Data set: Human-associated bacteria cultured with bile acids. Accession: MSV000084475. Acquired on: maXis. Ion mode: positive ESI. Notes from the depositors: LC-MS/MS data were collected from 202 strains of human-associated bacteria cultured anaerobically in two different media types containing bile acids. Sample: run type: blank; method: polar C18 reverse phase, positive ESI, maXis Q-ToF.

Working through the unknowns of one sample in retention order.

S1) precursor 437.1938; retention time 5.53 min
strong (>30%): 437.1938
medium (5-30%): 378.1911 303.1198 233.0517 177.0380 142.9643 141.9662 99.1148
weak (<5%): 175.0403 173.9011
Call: Ion formula probably C24H30NaO6+. This scan alone may not settle the call.

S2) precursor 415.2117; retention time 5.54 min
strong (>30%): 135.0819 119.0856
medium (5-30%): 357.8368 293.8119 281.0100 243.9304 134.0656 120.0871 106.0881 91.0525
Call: Ion C24H31O6+, likely [M+H]+ of C24H30O6; structure open. This scan alone may not settle the call. Confidence 0.74.
Annotated peaks: 119.0856 C9H11+

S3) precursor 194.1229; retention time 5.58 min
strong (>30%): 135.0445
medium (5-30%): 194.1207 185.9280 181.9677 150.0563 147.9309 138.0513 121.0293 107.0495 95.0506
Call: No annotation.

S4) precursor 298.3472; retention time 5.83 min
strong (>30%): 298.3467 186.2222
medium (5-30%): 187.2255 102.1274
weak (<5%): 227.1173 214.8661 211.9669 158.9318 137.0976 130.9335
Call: Ion formula C20H44N+; adduct and structure open. This scan alone may not settle the call. Confidence 0.96.
Annotated peaks: 298.3467 precursor; 186.2222 C12H28N+ (loss of C8H16); 102.1274 C6H16N+ (loss of C14H28)

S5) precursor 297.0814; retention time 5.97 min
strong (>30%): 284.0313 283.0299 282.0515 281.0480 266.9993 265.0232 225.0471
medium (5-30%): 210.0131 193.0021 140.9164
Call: Likely siloxane background ion. This scan alone may not settle the call. Confidence 0.93.

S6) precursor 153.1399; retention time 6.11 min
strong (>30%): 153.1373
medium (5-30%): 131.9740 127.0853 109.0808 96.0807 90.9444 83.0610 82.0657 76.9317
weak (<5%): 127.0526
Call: Low-mass fragments fit 96.0807 C6H10N+, 83.0610 C4H7N2+, 82.0657 C5H8N+.

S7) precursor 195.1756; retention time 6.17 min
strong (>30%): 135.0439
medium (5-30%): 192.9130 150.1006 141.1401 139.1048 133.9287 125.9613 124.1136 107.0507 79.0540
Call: Ion formula C13H23O+; adduct and structure open. This scan alone may not settle the call. Much of the strong signal is not assigned to this ion.

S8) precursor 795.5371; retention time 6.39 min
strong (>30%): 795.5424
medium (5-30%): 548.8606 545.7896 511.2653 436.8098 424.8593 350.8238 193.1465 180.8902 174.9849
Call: Ion formula probably C41H80O12P+. This ion alone may not settle the call.
